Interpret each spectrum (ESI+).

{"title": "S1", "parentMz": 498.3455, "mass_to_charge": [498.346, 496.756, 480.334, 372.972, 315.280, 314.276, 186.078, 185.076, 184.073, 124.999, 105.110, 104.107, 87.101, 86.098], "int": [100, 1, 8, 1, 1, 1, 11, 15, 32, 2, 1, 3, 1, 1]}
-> Best ion formula, uncertain: C24H51NO7P+. The selected precursor is its M+2 isotope peak. It comes off at 1.6 min.

{"title": "S2", "parentMz": 205.0857, "mass_to_charge": [170.972, 163.111, 159.111, 149.022, 144.089, 129.070, 121.029, 103.008, 84.995, 84.078, 65.040], "int": [7, 3, 12, 100, 2, 6, 24, 7, 1, 4, 2], "ann": ["", "", "", "C8H5O3+ (loss of C4H8)", "", "C10H9+ (loss of C2H4O3)", "C7H5O2+ (loss of C5H8O)", "", "", "", ""]}
-> [M+H-H2O]+ of C12H14O4; probably Monobutyl phthalate, CCCCOC(=O)c1ccccc1C(=O)O or a near isomer. (p = 0.83). It comes off at 1.6 min.
Possible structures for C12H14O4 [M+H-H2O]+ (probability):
- Monobutyl phthalate, CCCCOC(=O)c1ccccc1C(=O)O (0.44)
- none of these (0.56)

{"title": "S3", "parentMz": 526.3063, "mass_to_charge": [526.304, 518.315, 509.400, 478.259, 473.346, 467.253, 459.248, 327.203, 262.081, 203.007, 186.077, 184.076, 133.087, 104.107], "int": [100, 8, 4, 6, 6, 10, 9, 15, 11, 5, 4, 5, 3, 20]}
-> Fragments with one fitting formula: 104.107 C5H14NO+. Possible markers: 104.107 (choline). No formula scored well. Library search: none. It comes off at 1.6 min.

{"title": "S4", "parentMz": 407.3375, "mass_to_charge": [407.333, 389.308, 389.286, 375.289, 347.209, 295.200, 287.274, 239.147, 195.121, 162.945, 151.098, 133.086, 123.121, 89.061], "int": [39, 8, 8, 5, 7, 4, 4, 100, 5, 5, 5, 18, 4, 17], "ann": ["C22H47O6+ (precursor)", "", "", "", "", "", "C21H35+", "C10H23O6+", "C8H19O5+", "", "", "", "", ""]}
-> [M+H]+ of C22H46O6; a weak lead is Laureth-5, CCCCCCCCCCCCOCCOCCOCCOCCOCCO or something close to it. (p = 0.59). It comes off at 1.7 min.
Possible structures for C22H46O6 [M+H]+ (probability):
- Laureth-5, CCCCCCCCCCCCOCCOCCOCCOCCOCCO (0.38)
- CCCCCCCCCCC(C)OCCOCCOCCOCCOCCO (0.09)
- none of these (0.53)

{"title": "S5", "parentMz": 424.3622, "mass_to_charge": [424.365, 407.338, 407.256, 239.149, 221.139, 195.122, 177.112, 151.096, 133.086, 89.060], "int": [58, 41, 2, 100, 1, 3, 7, 3, 27, 15], "ann": ["C22H50NO6+ (precursor)", "C22H47O6+ (loss of NH3)", "", "C10H23O6+", "", "", "", "", "", ""]}
-> [M+NH4]+ of C22H46O6; probably Laureth-5, CCCCCCCCCCCCOCCOCCOCCOCCOCCO or a near isomer. (p = 0.78). It comes off at 1.7 min.
Possible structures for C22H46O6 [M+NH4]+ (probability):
- Laureth-5, CCCCCCCCCCCCOCCOCCOCCOCCOCCO (0.78)
- CCCCCCCCCCC(C)OCCOCCOCCOCCOCCO (0.04)
- none of these (0.18)

{"title": "S6", "parentMz": 581.4273, "mass_to_charge": [581.430, 525.183, 523.359, 522.354, 521.176, 518.338, 510.354, 505.348, 469.123, 437.207, 198.087, 184.071, 86.097, 71.074], "int": [100, 4, 5, 1, 2, 1, 8, 1, 2, 1, 2, 1, 19, 1], "ann": ["C29H62N2O7P+ (precursor)", "", "", "C26H53NO7P+ (loss of C3H9N)", "", "", "C25H53NO7P+ (loss of C4H9N)", "", "", "", "C6H17NO4P+", "", "C5H12N+", ""]}
-> Best ion formula, uncertain: C29H62N2O7P+. (p = 0.52). It comes off at 1.7 min.
Possible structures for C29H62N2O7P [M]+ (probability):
- CCCCCCCCCCCCCCCCCCNC(=O)OCC(COP(=O)(OC)OCC[N+](C)(C)C)OC (in silico) (0.07)
- CCCCCCCCCCCCCCCCCCOCC(COP(=O)(OC)OCC[N+](C)(C)C)OC(=O)NC (in silico) (0.03)
- none of these (0.90)

{"title": "S7", "parentMz": 363.3102, "mass_to_charge": [363.311, 345.276, 321.057, 303.217, 299.187, 285.173, 281.173, 251.048, 195.122, 177.115, 151.098, 149.023, 133.086, 89.059], "int": [56, 4, 4, 5, 4, 5, 5, 7, 100, 7, 10, 4, 21, 15], "ann": ["C20H43O5+ (precursor)", "", "", "", "", "", "", "", "C8H19O5+", "", "", "", "", ""]}
-> [M+H]+ of C20H42O5; a weak lead is 3,6,9,12-Tetraoxatetracosan-1-ol, CCCCCCCCCCCCOCCOCCOCCOCCO or something close to it. (p = 0.54). It comes off at 1.8 min.
Possible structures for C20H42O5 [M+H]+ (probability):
- 3,6,9,12-Tetraoxatetracosan-1-ol, CCCCCCCCCCCCOCCOCCOCCOCCO (0.54)
- 2-[2-[2-(2-dodecan-2-yloxyethoxy)ethoxy]ethoxy]ethanol, CCCCCCCCCCC(C)OCCOCCOCCOCCO (0.08)
- none of these (0.38)

{"title": "S8", "parentMz": 544.3380, "mass_to_charge": [544.339, 542.592, 485.265, 441.239, 339.290, 184.073, 146.981, 104.107, 86.097], "int": [100, 2, 96, 2, 11, 1, 9, 12, 2], "ann": ["C26H52NNaO7P+ (precursor)", "", "C23H43NaO7P+ (loss of C3H9N)", "", "C21H39O3+", "", "C2H5NaO4P+", "C5H14NO+", ""]}
-> A weak lead: LPC 18:1, C26H52NO7P, [M+Na]+. (p = 0.58). It comes off at 1.8 min.

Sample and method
Run type: pooled QC
Data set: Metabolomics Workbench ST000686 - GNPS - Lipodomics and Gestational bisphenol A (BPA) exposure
